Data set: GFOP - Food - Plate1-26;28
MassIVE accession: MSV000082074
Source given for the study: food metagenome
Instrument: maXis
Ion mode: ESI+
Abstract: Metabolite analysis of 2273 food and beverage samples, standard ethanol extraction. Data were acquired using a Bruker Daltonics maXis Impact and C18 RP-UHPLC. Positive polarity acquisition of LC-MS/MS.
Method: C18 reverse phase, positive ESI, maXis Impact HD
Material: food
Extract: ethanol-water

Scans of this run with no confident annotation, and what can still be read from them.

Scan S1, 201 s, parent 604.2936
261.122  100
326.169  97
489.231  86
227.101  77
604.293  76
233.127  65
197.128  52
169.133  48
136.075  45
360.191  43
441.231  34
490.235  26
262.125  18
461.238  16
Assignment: [M+H]+ of C29H41N5O9; probably beta-casochemotide-1, CC(C)C(NC(=O)C1CCCN1C(=O)C(N)Cc1ccc(O)cc1)C(=O)NC(CCC(=O)O)C(=O)N1CCCC1C(=O)O or a near isomer.
Peaks: m/z 136.075 C8H10NO+; m/z 169.133 C9H17N2O+; m/z 197.128 C10H17N2O2+; m/z 227.101 C10H15N2O4+; m/z 233.127 C13H17N2O2+; m/z 261.122 C14H17N2O3+; m/z 326.169 C15H24N3O5+; m/z 360.191 C19H26N3O4+; m/z 441.231 C20H33N4O7+; m/z 461.238 C23H33N4O6+; m/z 489.231 C24H33N4O7+; m/z 604.293 C29H42N5O9+ (precursor)
Chance of each structure for C29H41N5O9 [M+H]+: beta-casochemotide-1, CC(C)C(NC(=O)C1CCCN1C(=O)C(N)Cc1ccc(O)cc1)C(=O)NC(CCC(=O)O)C(=O)N1CCCC1C(=O)O, p=74%; other, p=26%

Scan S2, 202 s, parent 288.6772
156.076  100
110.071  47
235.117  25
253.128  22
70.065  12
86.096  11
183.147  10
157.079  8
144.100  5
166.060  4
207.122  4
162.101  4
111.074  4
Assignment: Small ions: 86.096 C5H12N+, 70.065 C4H8N+.

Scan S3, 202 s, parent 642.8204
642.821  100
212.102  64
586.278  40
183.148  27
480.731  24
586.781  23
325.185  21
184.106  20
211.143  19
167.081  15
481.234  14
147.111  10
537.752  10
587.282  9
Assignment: Not annotated.
